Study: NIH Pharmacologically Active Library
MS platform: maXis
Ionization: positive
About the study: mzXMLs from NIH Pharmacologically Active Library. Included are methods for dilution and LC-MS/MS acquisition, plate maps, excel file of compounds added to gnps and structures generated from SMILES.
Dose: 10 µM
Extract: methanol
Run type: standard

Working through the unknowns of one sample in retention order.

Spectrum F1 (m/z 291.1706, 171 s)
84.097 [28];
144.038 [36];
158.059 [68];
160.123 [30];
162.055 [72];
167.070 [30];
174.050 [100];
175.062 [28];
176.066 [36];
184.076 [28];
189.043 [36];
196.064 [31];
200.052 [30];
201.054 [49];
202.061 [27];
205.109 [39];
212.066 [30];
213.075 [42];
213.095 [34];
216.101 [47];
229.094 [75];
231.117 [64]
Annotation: Tentative composition C16H23N2O3+. Some main peaks are unassigned, so the spectrum may be mixed.

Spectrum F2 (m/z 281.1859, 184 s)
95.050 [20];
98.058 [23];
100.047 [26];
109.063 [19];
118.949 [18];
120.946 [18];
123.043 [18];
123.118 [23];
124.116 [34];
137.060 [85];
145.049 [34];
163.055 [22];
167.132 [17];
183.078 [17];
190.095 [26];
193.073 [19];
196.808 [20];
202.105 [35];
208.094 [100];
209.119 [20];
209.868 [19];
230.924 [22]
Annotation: Tentative composition C15H25N2O3+. Some main peaks are unassigned, so the spectrum may be mixed.

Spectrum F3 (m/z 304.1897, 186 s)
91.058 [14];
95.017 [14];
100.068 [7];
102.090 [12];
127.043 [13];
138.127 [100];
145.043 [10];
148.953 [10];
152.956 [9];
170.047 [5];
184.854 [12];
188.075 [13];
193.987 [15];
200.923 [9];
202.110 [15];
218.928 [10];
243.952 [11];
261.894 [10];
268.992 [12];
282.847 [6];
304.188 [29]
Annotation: Tentative composition C18H26NO3+. A better scan would help confirm this.
Peak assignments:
102.090: C5H12NO+
138.127: C9H16N+
304.188: C18H26NO3+ (precursor)

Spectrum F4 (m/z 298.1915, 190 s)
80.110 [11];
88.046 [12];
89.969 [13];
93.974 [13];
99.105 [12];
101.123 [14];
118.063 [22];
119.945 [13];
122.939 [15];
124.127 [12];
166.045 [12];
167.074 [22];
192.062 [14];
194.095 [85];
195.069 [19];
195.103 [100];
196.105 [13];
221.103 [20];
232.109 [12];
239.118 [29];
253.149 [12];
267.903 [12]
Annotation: Likely mono-isopropyl-disopyramide, CC(C)NCCC(C(N)=O)(c1ccccc1)c1ccccn1 (C18H23N3O, [M+H]+).

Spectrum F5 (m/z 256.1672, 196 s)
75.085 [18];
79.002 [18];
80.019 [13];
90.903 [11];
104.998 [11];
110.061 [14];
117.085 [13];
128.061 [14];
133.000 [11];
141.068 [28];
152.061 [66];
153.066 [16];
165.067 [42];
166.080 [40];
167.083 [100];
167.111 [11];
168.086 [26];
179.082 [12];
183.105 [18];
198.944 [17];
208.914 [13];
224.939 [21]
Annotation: Tentative composition C17H22NO+. Some main peaks are unassigned, so the spectrum may be mixed.

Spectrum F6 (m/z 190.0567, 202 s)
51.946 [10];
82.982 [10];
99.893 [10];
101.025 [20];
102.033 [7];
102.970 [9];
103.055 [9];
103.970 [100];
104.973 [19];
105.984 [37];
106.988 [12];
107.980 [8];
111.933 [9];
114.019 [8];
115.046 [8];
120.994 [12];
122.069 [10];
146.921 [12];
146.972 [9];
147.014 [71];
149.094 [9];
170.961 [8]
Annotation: Likely thiotepa, S=P(N1CC1)(N1CC1)N1CC1 or a close isomer (C6H12N3PS, [M+H]+).
Peak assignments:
101.025: C3H6N2P+ loss of C3H7NS
103.970: C2H3NPS+ loss of C4H10N2
147.014: C4H8N2PS+ loss of C2H5N
Chance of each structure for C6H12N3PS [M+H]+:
thiotepa, S=P(N1CC1)(N1CC1)N1CC1, p=0.43
N-bis(ethenylamino)phosphinothioylethenamine, C=CNP(=S)(NC=C)NC=C, p=0.13
N-[amino-[bis(ethenyl)amino]phosphinothioyl]ethenamine, C=CNP(N)(=S)N(C=C)C=C, p=0.07
none of these, p=0.37

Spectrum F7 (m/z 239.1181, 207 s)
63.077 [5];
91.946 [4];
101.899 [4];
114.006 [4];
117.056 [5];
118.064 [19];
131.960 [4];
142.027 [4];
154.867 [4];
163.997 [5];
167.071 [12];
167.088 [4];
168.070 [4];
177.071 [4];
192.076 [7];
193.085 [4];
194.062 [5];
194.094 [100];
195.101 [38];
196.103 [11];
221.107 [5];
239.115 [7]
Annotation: Tentative composition C15H15N2O+. Possibly formed in the source.
Peak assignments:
118.064: C8H8N+
194.062: C13H8NO+ loss of C2H7N
194.094: C14H12N+ loss of CH3NO
221.107: C15H13N2+ loss of H2O
239.115: C15H15N2O+ (precursor)

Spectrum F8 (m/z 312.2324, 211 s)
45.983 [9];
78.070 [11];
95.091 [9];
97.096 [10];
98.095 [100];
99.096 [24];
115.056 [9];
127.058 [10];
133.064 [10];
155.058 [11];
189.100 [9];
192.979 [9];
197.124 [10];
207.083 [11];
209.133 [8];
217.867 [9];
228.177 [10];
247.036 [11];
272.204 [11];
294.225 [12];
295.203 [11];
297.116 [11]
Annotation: [M+H]+ of C21H29NO; best candidate, uncertain: biperiden, OC(CCN1CCCCC1)(c1ccccc1)C1CC2C=CC1C2.

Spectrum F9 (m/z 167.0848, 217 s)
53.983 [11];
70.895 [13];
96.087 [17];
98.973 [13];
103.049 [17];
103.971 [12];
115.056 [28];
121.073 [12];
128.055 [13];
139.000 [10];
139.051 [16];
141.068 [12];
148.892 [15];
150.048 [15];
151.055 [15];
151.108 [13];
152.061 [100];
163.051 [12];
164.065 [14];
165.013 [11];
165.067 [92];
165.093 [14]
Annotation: Ion formula C13H11+; adduct and structure open. Some main peaks are unassigned, so the spectrum may be mixed.

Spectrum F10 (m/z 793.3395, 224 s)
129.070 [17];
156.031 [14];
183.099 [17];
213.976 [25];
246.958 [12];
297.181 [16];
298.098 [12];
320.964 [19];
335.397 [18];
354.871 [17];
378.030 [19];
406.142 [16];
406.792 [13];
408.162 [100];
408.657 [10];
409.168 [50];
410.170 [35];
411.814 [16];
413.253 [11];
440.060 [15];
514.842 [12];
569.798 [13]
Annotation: Tentatively R-PIA, CC(Cc1ccccc1)Nc1ncnc2c1ncn2C1OC(CO)C(O)C1O or a related isomer (C19H23N5O4, [2M+Na]+). This ion alone may not settle the call.
Peak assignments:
129.070: C10H9+

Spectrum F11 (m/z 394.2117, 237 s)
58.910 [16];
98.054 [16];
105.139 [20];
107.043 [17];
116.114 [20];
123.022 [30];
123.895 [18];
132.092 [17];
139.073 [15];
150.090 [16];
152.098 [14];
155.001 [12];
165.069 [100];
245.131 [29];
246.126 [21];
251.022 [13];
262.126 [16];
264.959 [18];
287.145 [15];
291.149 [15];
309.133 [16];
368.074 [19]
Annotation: [M+H]+ of C23H27N3O3; best candidate, uncertain: COc1ccccc1N1CCN(CCCCN2C(=O)c3ccccc3C2=O)CC1. A better scan would help confirm this.
Peak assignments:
107.043: C2H7N2O3+
150.090: C9H12NO+
165.069: C13H9+
245.131: C19H17+
246.126: C18H16N+
287.145: C21H19O+
291.149: C19H19N2O+
Chance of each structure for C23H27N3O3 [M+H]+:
COc1ccccc1N1CCN(CCCCN2C(=O)c3ccccc3C2=O)CC1, p=0.54
none of these, p=0.46

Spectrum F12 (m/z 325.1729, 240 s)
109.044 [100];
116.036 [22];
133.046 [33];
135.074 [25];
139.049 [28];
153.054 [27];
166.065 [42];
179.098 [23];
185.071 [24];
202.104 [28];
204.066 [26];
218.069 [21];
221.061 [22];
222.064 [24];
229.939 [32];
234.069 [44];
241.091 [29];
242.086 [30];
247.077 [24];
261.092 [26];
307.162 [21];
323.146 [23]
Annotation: [M+H]+ of C20H21FN2O; best candidate, uncertain: Citalopram, CN(C)CCCC1(c2ccc(F)cc2)OCc2cc(C#N)ccc21.
Peak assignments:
109.044: C7H6F+
133.046: C9H6F+
179.098: C10H12FN2+
185.071: C11H9N2O+
202.104: C13H13FN+
307.162: C20H20FN2+ loss of H2O
Chance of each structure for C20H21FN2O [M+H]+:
Citalopram, CN(C)CCCC1(c2ccc(F)cc2)OCc2cc(C#N)ccc21, p=0.61
none of these, p=0.39

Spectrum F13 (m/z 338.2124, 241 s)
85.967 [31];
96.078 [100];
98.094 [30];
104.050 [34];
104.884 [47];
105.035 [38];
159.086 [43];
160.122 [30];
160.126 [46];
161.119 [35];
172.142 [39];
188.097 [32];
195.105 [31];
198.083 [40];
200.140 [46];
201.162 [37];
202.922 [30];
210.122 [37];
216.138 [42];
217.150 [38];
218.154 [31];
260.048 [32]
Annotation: Tentative composition C22H28NO2+. Some main peaks are unassigned, so the spectrum may be mixed.

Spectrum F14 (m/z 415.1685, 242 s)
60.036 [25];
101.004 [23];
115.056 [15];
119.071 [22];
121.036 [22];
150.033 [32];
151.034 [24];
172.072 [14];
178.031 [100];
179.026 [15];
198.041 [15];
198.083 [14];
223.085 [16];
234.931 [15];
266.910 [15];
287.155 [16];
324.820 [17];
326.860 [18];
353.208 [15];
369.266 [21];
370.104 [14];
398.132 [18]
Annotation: [M+H]+ of C22H26N2O4S; best candidate, uncertain: Diltiazem, COc1ccc(C2Sc3ccccc3N(CCN(C)C)C(=O)C2OC(C)=O)cc1.
Peak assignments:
101.004: C4H5OS+
115.056: C6H11S+
119.071: C5H11O3+
178.031: C9H8NOS+
179.026: C8H7N2OS+
223.085: C14H11N2O+
Chance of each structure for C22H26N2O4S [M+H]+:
Diltiazem, COc1ccc(C2Sc3ccccc3N(CCN(C)C)C(=O)C2OC(C)=O)cc1, p=0.61
none of these, p=0.39

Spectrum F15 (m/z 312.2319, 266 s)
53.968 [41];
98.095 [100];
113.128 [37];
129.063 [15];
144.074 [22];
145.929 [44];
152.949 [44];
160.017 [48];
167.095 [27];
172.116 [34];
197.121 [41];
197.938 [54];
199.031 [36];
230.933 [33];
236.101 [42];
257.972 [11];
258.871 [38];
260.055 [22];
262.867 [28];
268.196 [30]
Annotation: Tentatively biperiden, OC(CCN1CCCCC1)(c1ccccc1)C1CC2C=CC1C2 or a related isomer (C21H29NO, [M+H]+). Some main peaks are unassigned, so the spectrum may be mixed.

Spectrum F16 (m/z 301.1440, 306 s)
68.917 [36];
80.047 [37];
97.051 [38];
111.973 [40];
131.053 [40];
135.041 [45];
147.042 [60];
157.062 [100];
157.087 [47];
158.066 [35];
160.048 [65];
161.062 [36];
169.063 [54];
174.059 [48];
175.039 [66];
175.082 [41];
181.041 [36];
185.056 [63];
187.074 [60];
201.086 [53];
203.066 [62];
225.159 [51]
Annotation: Tentative composition C18H21O4+. Some main peaks are unassigned, so the spectrum may be mixed.

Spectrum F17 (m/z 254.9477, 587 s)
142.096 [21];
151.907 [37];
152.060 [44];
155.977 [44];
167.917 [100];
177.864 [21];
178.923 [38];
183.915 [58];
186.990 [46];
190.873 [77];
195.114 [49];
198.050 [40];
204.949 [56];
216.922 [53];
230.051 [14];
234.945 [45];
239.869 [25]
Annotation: [M+H]+ of C7H5Cl3N2O2; best candidate, uncertain: COC(=O)c1nc(Cl)c(Cl)c(N)c1Cl. Some main peaks are unassigned, so the spectrum may be mixed.
